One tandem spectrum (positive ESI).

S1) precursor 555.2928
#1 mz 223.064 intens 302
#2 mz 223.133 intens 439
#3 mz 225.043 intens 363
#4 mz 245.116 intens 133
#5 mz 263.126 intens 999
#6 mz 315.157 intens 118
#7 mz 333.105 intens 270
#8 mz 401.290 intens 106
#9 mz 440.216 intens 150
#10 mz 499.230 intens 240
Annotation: Tentative composition C30H44NaO8+. Estimated probability 0.61. RT = 20.2 min.
Peak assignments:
  223.133 C13H19O3+
  245.116 C13H18NaO3+
  263.126 C13H20NaO4+
  315.157 C17H24NaO4+
  401.290 C22H41O6+
  440.216 C24H33NaO6+•
  499.230 C26H36NaO8+ (C4H8 lost)

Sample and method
MS platform: Q Exactive
Run type: blank
Dataset: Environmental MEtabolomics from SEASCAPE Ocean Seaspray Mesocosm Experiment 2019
